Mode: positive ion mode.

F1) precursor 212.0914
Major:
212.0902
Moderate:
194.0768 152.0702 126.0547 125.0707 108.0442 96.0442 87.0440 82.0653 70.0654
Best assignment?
Composition C10H14NO4+; not identified further. (p = 0.99). tR 20 s.
Assigned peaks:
  212.0902: C10H14NO4+ precursor
  152.0702: C8H10NO2+ (C2H4O2 lost)
  126.0547: C6H8NO2+ (C4H6O2 lost)
  108.0442: C6H6NO+ (C4H8O3 lost)
  96.0442: C5H6NO+ (C5H8O3 lost)
  87.0440: C4H7O2+ (C6H7NO2 lost)
  82.0653: C5H8N+ (C5H6O4 lost)
  70.0654: C4H8N+ (C6H6O4 lost)

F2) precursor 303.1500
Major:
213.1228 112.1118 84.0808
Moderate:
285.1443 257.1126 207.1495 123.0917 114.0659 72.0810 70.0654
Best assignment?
By mass alone: 123.0917 C7H11N2+, 114.0659 C4H8N3O+, 112.1118 C7H14N+, 84.0808 C5H10N+, 72.0810 C4H10N+, 70.0654 C4H8N+. Formula: undetermined. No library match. tR 20 s.

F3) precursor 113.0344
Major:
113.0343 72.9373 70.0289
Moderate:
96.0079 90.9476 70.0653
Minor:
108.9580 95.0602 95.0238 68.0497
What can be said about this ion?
[M+H]+ of C4H4N2O2, probably Uracil, O=c1cc[nH]c(=O)[nH]1. tR 21 s.

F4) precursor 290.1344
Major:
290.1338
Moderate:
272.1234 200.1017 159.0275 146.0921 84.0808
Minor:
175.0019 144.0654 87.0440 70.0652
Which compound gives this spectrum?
Tentative composition C11H20N3O6+. This scan alone may not settle the call. (p = 0.87). tR 21 s.
Assigned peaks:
  290.1338: C11H20N3O6+ precursor
  272.1234: C11H18N3O5+ (H2O lost)
  200.1017: C8H14N3O3+ (C3H6O3 lost)
  159.0275: C4H5N3O4+•
  146.0921: C5H12N3O2+ (C6H8O4 lost)
  144.0654: C6H10NO3+ (C5H10N2O3 lost)
  87.0440: C4H7O2+
  84.0808: C5H10N+
  70.0652: C4H8N+

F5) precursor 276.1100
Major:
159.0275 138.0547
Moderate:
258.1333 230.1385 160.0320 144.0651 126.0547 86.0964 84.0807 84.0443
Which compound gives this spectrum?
By mass alone: 144.0651 C6H10NO3+, 138.0547 C7H8NO2+, 126.0547 C6H8NO2+, 86.0964 C5H12N+, 84.0807 C5H10N+, 84.0443 C4H6NO+. Formula: undetermined. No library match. tR 22 s.

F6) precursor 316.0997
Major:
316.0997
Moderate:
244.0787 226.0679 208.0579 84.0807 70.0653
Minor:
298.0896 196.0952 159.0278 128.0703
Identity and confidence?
[M+Na]+ of C11H19NO8, probably N-Acetylmuramic Acid, CC(=O)NC1C(O)OC(CO)C(O)C1OC(C)C(=O)O. Class: Organooxygen compounds. (p = 0.82). tR 23 s.
Structure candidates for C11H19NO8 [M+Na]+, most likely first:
  N-Acetylmuramic Acid, CC(=O)NC1C(O)OC(CO)C(O)C1OC(C)C(=O)O (89%)
  other (11%)
Assigned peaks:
  316.0997: C11H19NNaO8+ precursor
  298.0896: C11H17NNaO7+ (H2O lost)
  244.0787: C8H15NNaO6+ (C3H4O2 lost)
  226.0679: C8H13NNaO5+ (C3H6O3 lost)
  208.0579: C8H11NNaO4+ (C3H8O4 lost)
  159.0278: C6H7O5+ (C5H12NNaO3 lost)
  128.0703: C6H10NO2+ (C5H9NaO6 lost)
  84.0807: C5H10N+
  70.0653: C4H8N+

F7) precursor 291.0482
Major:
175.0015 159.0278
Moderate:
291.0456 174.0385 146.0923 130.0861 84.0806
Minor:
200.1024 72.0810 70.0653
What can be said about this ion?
[M+K]+ of C10H12N4O4; best candidate, uncertain: Deoxyinosine, O=c1[nH]cnc2c1ncn2C1CC(O)C(CO)O1. (p = 0.61). tR 23 s.
Structure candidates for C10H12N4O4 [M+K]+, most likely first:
  Deoxyinosine, O=c1[nH]cnc2c1ncn2C1CC(O)C(CO)O1 (61%)
  other (39%)
Assigned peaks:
  291.0456: C10H12KN4O4+ precursor
  174.0385: C4H6N4O4+•
  84.0806: C5H10N+

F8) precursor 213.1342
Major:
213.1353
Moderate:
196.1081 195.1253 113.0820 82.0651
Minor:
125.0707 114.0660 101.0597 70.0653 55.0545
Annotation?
Composition C9H17N4O2+; not identified further. (p = 0.98). tR 24 s.
Assigned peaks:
  213.1353: C9H17N4O2+ precursor
  196.1081: C9H14N3O2+ (NH3 lost)
  125.0707: C6H9N2O+ (C3H8N2O lost)
  114.0660: C4H8N3O+ (C5H9NO lost)
  113.0820: C4H9N4+ (C5H8O2 lost)
  101.0597: C5H9O2+ (C4H8N4 lost)
  82.0651: C5H8N+ (C4H9N3O2 lost)
  70.0653: C4H8N+ (C5H9N3O2 lost)
  55.0545: C4H7+ (C5H10N4O2 lost)

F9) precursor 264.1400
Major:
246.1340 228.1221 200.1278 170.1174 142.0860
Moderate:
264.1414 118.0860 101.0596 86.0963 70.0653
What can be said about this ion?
By mass alone: 86.0963 C5H12N+, 70.0653 C4H8N+. Formula: undetermined. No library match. tR 24 s.

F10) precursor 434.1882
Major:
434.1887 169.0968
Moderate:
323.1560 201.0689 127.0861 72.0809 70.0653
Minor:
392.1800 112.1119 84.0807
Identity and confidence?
Tentative composition C17H32N5O4S2+. (p = 0.64). tR 24 s.
Assigned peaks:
  434.1887: C17H32N5O4S2+ precursor
  323.1560: C12H27N4O2S2+ (C5H5NO2 lost)
  169.0968: C8H13N2O2+
  127.0861: C6H11N2O+
  112.1119: C7H14N+
  84.0807: C5H10N+
  72.0809: C4H10N+
  70.0653: C4H8N+

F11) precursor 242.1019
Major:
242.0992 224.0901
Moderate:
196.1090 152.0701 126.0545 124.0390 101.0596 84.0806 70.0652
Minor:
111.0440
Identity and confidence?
By mass alone: 152.0701 C8H10NO2+, 126.0545 C6H8NO2+, 124.0390 C6H6NO2+, 111.0440 C6H7O2+, 101.0596 C5H9O2+, 84.0806 C5H10N+, 70.0652 C4H8N+. Formula: undetermined. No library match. tR 25 s.

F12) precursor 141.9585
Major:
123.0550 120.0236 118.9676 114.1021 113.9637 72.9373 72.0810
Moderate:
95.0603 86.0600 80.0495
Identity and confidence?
Probably not a sample metabolite as such: iron adduct ion, FeC3H4NO2+. This scan alone may not settle the call. (p = 0.94). tR 25 s.

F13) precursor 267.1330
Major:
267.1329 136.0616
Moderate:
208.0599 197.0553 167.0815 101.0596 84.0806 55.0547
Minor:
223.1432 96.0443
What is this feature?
Tentative composition C13H19N2O4+. This ion alone may not settle the call. (p = 0.80). tR 25 s.
Assigned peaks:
  267.1329: C13H19N2O4+ precursor
  223.1432: C12H19N2O2+ (CO2 lost)
  208.0599: C10H10NO4+ (C3H9N lost)
  197.0553: C8H9N2O4+ (C5H10 lost)
  167.0815: C8H11N2O2+ (C5H8O2 lost)
  101.0596: C5H9O2+ (C8H10N2O2 lost)
  96.0443: C5H6NO+ (C8H13NO3 lost)
  84.0806: C5H10N+ (C8H9NO4 lost)
  55.0547: C4H7+

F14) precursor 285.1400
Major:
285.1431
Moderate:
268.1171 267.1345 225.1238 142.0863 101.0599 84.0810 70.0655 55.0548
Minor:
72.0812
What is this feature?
By mass alone: 84.0810 C5H10N+, 72.0812 C4H10N+, 70.0655 C4H8N+, 55.0548 C4H7+. Formula: undetermined. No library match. tR 26 s.

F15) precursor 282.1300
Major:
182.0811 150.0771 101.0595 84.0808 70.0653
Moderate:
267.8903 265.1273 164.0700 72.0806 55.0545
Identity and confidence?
By mass alone: 150.0771 C6H8N5+, 101.0595 C5H9O2+, 84.0808 C5H10N+, 72.0806 C4H10N+, 70.0653 C4H8N+, 55.0545 C4H7+. Formula: undetermined. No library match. tR 26 s.

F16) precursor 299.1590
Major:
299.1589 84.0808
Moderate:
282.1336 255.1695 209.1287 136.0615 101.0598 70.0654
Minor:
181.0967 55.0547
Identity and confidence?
Tentative composition C14H23N2O5+. This scan alone may not settle the call. (p = 0.77). tR 26 s.
Assigned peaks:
  299.1589: C14H23N2O5+ precursor
  282.1336: C14H20NO5+ (NH3 lost)
  255.1695: C13H23N2O3+ (CO2 lost)
  209.1287: C11H17N2O2+ (C3H6O3 lost)
  181.0967: C9H13N2O2+ (C5H10O3 lost)
  101.0598: C5H9O2+ (C9H14N2O3 lost)
  84.0808: C5H10N+
  70.0654: C4H8N+
  55.0547: C4H7+

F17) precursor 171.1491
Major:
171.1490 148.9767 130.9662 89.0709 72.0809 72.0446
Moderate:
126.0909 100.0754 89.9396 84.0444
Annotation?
Tentative composition C9H19N2O+. (p = 0.86). tR 26 s.
Assigned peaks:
  171.1490: C9H19N2O+ precursor
  126.0909: C7H12NO+ (C2H7N lost)
  100.0754: C5H10NO+ (C4H9N lost)
  89.0709: C3H9N2O+ (C6H10 lost)
  84.0444: C4H6NO+ (C5H13N lost)
  72.0809: C4H10N+ (C5H9NO lost)
  72.0446: C3H6NO+ (C6H13N lost)

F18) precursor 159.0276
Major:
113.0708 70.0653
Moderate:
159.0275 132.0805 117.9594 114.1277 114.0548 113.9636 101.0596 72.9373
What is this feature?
Likely inorganic or metal-containing ion. This scan alone may not settle the call. (p = 0.77). tR 27 s.

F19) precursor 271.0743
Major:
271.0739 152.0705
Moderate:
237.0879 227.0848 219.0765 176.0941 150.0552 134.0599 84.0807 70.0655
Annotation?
Tentative composition C11H15N2O4S+. (p = 0.72). tR 28 s.
Structure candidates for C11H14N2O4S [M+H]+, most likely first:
  Cc1ncc(CO)c(C2NC(C(=O)O)CS2)c1O (33%)
  other (67%)
Assigned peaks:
  271.0739: C11H15N2O4S+ precursor
  227.0848: C10H15N2O2S+ (CO2 lost)
  219.0765: C11H11N2O3+ (H4OS lost)
  176.0941: C10H12N2O+•
  152.0705: C8H10NO2+ (C3H5NO2S lost)
  150.0552: C8H8NO2+ (C3H7NO2S lost)
  134.0599: C8H8NO+ (C3H7NO3S lost)
  84.0807: C5H10N+ (C6H5NO4S lost)
  70.0655: C4H8N+

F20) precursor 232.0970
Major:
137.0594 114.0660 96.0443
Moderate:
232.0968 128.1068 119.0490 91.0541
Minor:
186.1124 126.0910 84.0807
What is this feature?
Tentative composition C13H14NO3+. (p = 0.58). tR 28 s.
Structure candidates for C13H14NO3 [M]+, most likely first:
  Oc1ccc[n+](CCc2ccc(O)c(O)c2)c1 (in silico) (18%)
  other (82%)
Assigned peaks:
  232.0968: C13H14NO3+ precursor
  137.0594: C8H9O2+ (C5H5NO lost)
  119.0490: C8H7O+ (C5H7NO2 lost)
  96.0443: C5H6NO+ (C8H8O2 lost)
  91.0541: C7H7+ (C6H7NO3 lost)
  84.0807: C5H10N+ (C8H4O3 lost)

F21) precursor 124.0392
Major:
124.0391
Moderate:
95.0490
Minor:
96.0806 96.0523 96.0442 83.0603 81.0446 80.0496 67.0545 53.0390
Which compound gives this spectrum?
Composition C6H6NO2+; not identified further. tR 28 s.

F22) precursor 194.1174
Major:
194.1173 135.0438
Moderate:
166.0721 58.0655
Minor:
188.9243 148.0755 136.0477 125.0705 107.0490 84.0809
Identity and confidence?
[M]+ of C11H16NO2; best candidate, uncertain: (4-carboxyphenyl)methyl-trimethylazanium, C[N+](C)(C)Cc1ccc(C(=O)O)cc1. (p = 0.55). tR 29 s.
Structure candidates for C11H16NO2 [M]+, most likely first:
  (4-carboxyphenyl)methyl-trimethylazanium, C[N+](C)(C)Cc1ccc(C(=O)O)cc1 (55%)
  (3-carboxyphenyl)methyl-trimethylazanium, C[N+](C)(C)Cc1cccc(C(=O)O)c1 (6%)
  other (39%)
Assigned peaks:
  194.1173: C11H16NO2+ precursor
  135.0438: C8H7O2+ (C3H9N lost)
  58.0655: C3H8N+ (C8H8O2 lost)

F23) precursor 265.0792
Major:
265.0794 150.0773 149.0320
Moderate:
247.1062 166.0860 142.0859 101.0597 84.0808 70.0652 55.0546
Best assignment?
Composition C10H14N2NaO5+; not identified further. Class: Pyrimidine nucleosides. (p = 0.96). tR 30 s.
Assigned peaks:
  265.0794: C10H14N2NaO5+ precursor
  166.0860: C9H12NO2+ (CH2NNaO3 lost)
  149.0320: C5H6N2NaO2+ (C5H8O3 lost)
  142.0859: C7H12NO2+ (C3H2NNaO3 lost)
  101.0597: C5H9O2+ (C5H5N2NaO3 lost)
  84.0808: C5H10N+ (C5H4NNaO5 lost)
  70.0652: C4H8N+ (C6H6NNaO5 lost)
  55.0546: C4H7+

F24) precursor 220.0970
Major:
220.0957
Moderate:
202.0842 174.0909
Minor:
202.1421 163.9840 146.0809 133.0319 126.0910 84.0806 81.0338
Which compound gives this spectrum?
Composition C12H14NO3+; not identified further. This scan alone may not settle the call. tR 30 s.

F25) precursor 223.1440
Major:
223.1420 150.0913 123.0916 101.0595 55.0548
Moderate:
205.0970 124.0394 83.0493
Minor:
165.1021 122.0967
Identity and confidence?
By mass alone: 165.1021 C9H13N2O+, 150.0913 C9H12NO+, 124.0394 C6H6NO2+, 123.0916 C7H11N2+, 122.0967 C8H12N+, 101.0595 C5H9O2+, 83.0493 C5H7O+. Formula candidates: C12H19N2O2+ 0.47. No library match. tR 30 s.

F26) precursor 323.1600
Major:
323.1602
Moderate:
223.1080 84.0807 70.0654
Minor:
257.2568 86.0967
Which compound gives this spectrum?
Tentative composition C16H23N2O5+. (p = 0.61). tR 30 s.
Structure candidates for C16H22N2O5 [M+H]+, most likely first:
  tert-butyl 4-(4-nitrophenoxy)piperidine-1-carboxylate, CC(C)(C)OC(=O)N1CCC(Oc2ccc([N+](=O)[O-])cc2)CC1 (35%)
  tert-butyl 3-(4-nitrophenoxy)piperidine-1-carboxylate, CC(C)(C)OC(=O)N1CCCC(Oc2ccc([N+](=O)[O-])cc2)C1 (4%)
  other (61%)
Assigned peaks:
  323.1602: C16H23N2O5+ precursor
  223.1080: C11H15N2O3+ (C5H8O2 lost)
  86.0967: C5H12N+
  84.0807: C5H10N+
  70.0654: C4H8N+

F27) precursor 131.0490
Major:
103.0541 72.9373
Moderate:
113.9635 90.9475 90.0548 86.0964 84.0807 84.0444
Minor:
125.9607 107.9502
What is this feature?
Precursor loses CO to 103.0541. By mass alone: 103.0541 C8H7+, 84.0807 C5H10N+. Formula: undetermined. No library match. tR 30 s.

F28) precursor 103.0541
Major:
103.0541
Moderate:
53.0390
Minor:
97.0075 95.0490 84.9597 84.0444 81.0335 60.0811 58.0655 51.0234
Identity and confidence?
Composition C8H7+; not identified further. tR 31 s.

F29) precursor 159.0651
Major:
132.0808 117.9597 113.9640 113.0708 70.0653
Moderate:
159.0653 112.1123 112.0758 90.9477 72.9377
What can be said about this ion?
By mass alone: 113.0708 C5H9N2O+. Formula: undetermined. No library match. tR 31 s.

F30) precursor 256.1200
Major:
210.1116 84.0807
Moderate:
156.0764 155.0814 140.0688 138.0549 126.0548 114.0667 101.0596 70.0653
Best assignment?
By mass alone: 84.0807 C5H10N+, 70.0653 C4H8N+. Formula: undetermined. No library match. tR 31 s.

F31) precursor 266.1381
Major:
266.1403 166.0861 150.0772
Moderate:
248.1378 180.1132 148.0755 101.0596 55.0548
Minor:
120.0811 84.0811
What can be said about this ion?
Precursor loses C6H10O4 to 120.0811. By mass alone: 150.0772 C6H8N5+, 120.0811 C8H10N+, 101.0596 C5H9O2+, 84.0811 C5H10N+. Formula: undetermined. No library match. tR 32 s.

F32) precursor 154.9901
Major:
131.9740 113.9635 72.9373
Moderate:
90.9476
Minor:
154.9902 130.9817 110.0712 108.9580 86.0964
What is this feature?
Likely inorganic or metal-containing ion. (p = 0.80). tR 32 s.

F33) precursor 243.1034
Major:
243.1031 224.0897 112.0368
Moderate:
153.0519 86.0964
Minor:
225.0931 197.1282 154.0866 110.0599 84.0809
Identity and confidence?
Formula: undetermined. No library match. tR 33 s.

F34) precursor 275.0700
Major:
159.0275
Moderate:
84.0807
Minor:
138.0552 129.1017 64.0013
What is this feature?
By mass alone: 138.0552 C7H8NO2+, 129.1017 C6H13N2O+, 84.0807 C5H10N+. Formula: undetermined. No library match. tR 34 s.

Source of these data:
Source: Rattus
Mass spectrometer: Q Exactive
Preparation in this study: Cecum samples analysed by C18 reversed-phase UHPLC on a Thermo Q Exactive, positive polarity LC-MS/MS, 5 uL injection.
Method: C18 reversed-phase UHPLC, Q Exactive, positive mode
Material: cecum
Study: SEED - Rat Cecum
